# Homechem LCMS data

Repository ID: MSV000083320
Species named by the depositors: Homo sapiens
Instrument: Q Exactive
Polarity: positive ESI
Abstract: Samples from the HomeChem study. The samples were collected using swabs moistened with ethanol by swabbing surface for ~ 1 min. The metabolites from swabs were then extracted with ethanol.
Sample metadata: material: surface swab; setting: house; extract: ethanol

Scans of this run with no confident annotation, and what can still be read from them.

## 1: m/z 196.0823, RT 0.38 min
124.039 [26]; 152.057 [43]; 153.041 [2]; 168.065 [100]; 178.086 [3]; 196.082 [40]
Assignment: The ion is C7H10N5O2+. This scan alone may not settle the call.

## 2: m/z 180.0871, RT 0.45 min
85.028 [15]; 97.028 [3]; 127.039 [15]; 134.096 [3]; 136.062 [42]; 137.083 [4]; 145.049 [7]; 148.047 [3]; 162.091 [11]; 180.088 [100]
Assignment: Mass differences fit H2O + NH3 to 145.049. Low-mass fragments fit 136.062 C5H6N5+, 134.096 C9H12N+.

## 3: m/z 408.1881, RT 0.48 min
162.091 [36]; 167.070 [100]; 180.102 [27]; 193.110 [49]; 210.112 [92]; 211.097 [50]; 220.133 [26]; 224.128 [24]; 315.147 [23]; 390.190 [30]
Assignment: Best ion formula, uncertain: C17H30NO10+. This scan alone may not settle the call. Confidence 0.60.

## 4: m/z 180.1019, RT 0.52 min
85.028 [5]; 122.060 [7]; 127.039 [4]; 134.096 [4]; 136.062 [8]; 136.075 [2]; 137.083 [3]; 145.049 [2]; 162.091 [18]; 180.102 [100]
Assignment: Mass differences fit H2O to 162.091, CH2O2 to 134.096. Low-mass fragments fit 134.096 C9H12N+, 122.060 C7H8NO+, 85.028 C4H5O2+.

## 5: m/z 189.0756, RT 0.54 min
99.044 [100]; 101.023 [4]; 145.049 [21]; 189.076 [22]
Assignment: Peaks explained: 145.049 C6H9O4+, 101.023 C4H5O3+, 99.044 C5H7O2+. Best ion formula, uncertain: C8H13O5+. Confidence 0.76.
Structure candidates, most likely first: 1,4,7-trioxacycloundecane-8,11-dione, O=C1CCC(=O)OCCOCCO1 as [M+H]+ (30%); bis(2-hydroxyethyl) butanedioate, O=C(CCC(=O)OCCO)OCCO as [M+H-H2O]+ (9%); something else (61%)

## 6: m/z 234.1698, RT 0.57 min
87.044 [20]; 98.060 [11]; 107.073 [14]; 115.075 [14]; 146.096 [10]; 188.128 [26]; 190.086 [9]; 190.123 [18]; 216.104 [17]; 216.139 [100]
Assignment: The ion is C11H24NO4+. This scan alone may not settle the call.

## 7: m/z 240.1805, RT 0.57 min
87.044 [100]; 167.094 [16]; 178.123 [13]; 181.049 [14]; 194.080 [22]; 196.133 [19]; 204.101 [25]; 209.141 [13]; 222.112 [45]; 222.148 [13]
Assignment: The ion is C10H26NO5+. This scan alone may not settle the call.

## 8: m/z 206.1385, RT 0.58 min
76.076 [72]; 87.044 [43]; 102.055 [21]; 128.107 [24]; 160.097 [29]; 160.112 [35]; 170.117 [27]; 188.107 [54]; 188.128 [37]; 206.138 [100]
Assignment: Peaks explained: 87.044 C4H7O2+, 76.076 C3H10NO+. Likely Dexpanthenol, CC(C)(CO)C(O)C(=O)NCCCO (C9H19NO4, [M+H]+). Confidence 0.70.
Structure candidates for C9H19NO4 [M+H]+, most likely first: Dexpanthenol, CC(C)(CO)C(O)C(=O)NCCCO (70%); something else (30%)

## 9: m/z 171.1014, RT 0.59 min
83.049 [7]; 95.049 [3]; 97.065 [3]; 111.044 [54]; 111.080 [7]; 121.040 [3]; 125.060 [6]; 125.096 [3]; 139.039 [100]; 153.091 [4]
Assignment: Likely formula C9H14O3 ([M+H]+, ion C9H15O3+). Some main peaks are unassigned, so the spectrum may be mixed.

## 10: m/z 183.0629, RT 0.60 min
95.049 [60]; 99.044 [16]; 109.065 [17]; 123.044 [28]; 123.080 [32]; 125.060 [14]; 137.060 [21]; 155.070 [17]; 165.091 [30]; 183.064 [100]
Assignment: Likely formula C7H12O4 ([M+Na]+, ion C7H12NaO4+). This ion alone may not settle the call. Confidence 0.85.

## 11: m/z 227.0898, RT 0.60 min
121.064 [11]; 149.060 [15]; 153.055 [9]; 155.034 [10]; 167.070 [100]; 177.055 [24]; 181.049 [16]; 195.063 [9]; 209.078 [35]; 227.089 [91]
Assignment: Peaks explained: 209.078 C9H14NaO4+, 167.070 C9H11O3+, 149.060 C9H9O2+, 121.064 C8H9O+. Best ion formula, uncertain: C9H16NaO5+. Confidence 0.56.

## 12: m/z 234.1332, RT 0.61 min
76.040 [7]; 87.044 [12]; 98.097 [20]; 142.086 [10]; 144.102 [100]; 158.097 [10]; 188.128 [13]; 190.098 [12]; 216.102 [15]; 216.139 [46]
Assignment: Likely formula C10H19NO5 ([M+H]+, ion C10H20NO5+). Class: Carboxylic acids and derivatives. This scan alone may not settle the call. Confidence 0.84.
Structure candidates for C10H19NO5 [M+H]+, most likely first: CC(C)CC(NC(C(=O)O)C(C)O)C(=O)O (19%); something else (81%)

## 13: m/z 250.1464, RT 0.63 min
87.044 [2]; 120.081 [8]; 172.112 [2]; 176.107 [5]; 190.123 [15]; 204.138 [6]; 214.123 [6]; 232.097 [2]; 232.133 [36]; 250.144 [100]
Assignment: Assigned ions: 232.133 C14H18NO2+, 190.123 C12H16NO+. Best ion formula, uncertain: C14H20NO3+. Confidence 0.80.

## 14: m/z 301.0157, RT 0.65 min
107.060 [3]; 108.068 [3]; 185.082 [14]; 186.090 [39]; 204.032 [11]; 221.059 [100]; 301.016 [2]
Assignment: Tentative formulas, best first: C10H10ClN4O3S+ (score 0.43, explains 96%). Mass differences fit SO3 to 221.059.

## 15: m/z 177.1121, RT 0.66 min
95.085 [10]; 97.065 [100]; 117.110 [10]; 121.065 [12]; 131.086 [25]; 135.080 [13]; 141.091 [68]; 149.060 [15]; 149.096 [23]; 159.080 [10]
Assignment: Peaks explained: 141.091 C8H13O2+, 97.065 C6H9O+, 95.085 C7H11+. Likely formula C8H16O4 ([M+H]+, ion C8H17O4+). Confidence 0.80.

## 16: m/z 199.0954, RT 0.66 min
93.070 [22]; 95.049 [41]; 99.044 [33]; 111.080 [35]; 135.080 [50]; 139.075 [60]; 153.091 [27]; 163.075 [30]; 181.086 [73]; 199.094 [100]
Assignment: Mass differences fit H2O to 181.086, 2 H2O to 163.075, CH2O2 to 153.091, C2H4O2 to 139.075. Low-mass fragments fit 111.080 C7H11O+, 99.044 C5H7O2+, 95.049 C6H7O+, 93.070 C7H9+.

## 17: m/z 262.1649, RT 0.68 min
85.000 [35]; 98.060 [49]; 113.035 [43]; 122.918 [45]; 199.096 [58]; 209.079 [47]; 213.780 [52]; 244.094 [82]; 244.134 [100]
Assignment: Best ion formula, uncertain: C12H24NO5+.

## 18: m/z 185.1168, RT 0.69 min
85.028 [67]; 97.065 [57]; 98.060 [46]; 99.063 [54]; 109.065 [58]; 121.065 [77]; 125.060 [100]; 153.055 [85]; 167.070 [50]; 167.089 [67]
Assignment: Fragments: 125.060 C7H9O2+, 121.065 C8H9O+, 109.065 C7H9O+, 97.065 C6H9O+, 85.028 C4H5O2+. Likely formula C10H16O3 ([M+H]+, ion C10H17O3+). Confidence 0.85.

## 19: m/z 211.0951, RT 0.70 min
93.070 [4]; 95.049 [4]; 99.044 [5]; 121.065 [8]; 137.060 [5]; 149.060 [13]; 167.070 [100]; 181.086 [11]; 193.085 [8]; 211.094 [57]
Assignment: Best ion formula, uncertain: C9H16NaO4+. The call may need more than this one scan.

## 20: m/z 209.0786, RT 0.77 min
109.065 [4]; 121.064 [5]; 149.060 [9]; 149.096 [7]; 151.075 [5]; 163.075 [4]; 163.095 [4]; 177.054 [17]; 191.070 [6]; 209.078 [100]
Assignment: The ion is C9H14NaO4+. This ion alone may not settle the call.

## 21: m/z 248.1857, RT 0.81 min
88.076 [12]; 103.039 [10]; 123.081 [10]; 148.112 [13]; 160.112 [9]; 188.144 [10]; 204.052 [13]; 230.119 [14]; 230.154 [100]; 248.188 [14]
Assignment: The ion is C12H26NO4+. This scan alone may not settle the call.

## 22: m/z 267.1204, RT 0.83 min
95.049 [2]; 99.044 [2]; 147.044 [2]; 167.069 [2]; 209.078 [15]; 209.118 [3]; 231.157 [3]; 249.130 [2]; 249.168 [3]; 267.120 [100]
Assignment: Peaks explained: 209.118 C12H17O3+, 209.078 C9H14NaO4+, 147.044 C9H7O2+, 95.049 C6H7O+. Best ion formula, uncertain: C12H20NaO5+. Confidence 0.80.

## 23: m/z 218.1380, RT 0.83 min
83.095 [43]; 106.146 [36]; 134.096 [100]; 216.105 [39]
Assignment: Best ion formula, uncertain: C10H20NO4+. Some main peaks are unassigned, so the spectrum may be mixed.

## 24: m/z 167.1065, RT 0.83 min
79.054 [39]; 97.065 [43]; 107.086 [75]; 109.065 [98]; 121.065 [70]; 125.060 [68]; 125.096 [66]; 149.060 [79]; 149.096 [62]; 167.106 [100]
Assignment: Assigned ions: 149.096 C10H13O+, 125.060 C7H9O2+, 121.065 C8H9O+, 109.065 C7H9O+, 107.086 C8H11+, 97.065 C6H9O+. Likely formula C10H14O2 ([M+H]+, ion C10H15O2+). Confidence 0.83.

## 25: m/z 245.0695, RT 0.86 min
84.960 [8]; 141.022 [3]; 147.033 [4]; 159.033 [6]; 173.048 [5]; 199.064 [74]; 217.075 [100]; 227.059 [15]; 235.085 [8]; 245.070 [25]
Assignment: Likely metal adduct ion. Confidence 0.85.

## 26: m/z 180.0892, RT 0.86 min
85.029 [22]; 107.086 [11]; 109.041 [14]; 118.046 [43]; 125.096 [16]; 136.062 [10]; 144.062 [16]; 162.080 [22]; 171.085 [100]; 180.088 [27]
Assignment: Mass differences fit H2O to 162.080. Low-mass fragments fit 136.062 C5H6N5+, 107.086 C8H11+.

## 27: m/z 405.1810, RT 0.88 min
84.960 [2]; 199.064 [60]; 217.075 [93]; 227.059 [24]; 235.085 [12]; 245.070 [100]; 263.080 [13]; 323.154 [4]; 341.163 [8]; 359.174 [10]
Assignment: Tentative formulas, best first: C16H29N4O6S+ (score 0.10, explains 90%).

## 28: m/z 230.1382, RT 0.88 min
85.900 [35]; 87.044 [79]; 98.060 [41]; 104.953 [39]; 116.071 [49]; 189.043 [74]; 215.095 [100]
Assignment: The ion is C11H20NO4+. This scan alone may not settle the call.

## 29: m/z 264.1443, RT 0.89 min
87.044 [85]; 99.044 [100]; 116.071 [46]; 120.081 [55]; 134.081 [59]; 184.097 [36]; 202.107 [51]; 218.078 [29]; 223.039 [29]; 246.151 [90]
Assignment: Fragment formulas: 202.107 C9H16NO4+, 134.081 C5H12NO3+, 120.081 C8H10N+, 116.071 C5H10NO2+, 99.044 C5H7O2+, 87.044 C4H7O2+. Likely formula C11H21NO6 ([M+H]+, ion C11H22NO6+). Confidence 0.84.
Structure candidates for C11H21NO6 [M+H]+, most likely first: CC(C)(CO)C(O)C(=O)NCCC(=O)OCCO (in silico) (20%); something else (80%)

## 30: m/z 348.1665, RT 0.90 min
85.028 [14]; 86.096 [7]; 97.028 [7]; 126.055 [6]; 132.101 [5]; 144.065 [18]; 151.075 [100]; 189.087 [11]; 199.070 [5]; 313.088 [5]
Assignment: Peaks explained: 151.075 C9H11O2+, 85.028 C4H5O2+. Tentatively COc1cc(CCO)ccc1OC1OC(CO)C(O)C(O)C1O or a related isomer (C15H22O8, [M+NH4]+). Confidence 0.58.

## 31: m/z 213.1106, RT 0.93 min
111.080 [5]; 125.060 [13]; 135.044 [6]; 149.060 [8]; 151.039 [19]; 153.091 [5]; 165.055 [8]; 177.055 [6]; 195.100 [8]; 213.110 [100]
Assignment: Best ion formula, uncertain: C9H18NaO4+. The call may need more than this one scan.

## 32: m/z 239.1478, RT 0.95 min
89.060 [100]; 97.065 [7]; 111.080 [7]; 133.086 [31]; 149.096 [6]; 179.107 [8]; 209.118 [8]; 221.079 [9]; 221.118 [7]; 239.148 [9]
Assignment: Best ion formula, uncertain: C10H23O6+. This scan alone may not settle the call. Confidence 0.68.
Structure candidates for C10H22O6 [M+H]+, most likely first: pentaethylene glycol, OCCOCCOCCOCCOCCO (27%); something else (73%)

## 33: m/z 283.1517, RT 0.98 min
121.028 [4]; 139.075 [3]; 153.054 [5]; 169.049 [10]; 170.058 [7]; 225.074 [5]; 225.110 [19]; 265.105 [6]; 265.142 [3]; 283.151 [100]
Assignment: Peaks explained: 225.110 C10H18NaO4+, 225.074 C9H14NaO5+. Best ion formula, uncertain: C13H24NaO5+. Confidence 0.51.

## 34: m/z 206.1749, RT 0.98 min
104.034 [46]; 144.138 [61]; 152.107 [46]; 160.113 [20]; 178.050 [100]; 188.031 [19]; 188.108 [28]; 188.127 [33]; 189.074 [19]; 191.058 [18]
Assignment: Best ion formula, uncertain: C10H24NO3+. This scan alone may not settle the call.
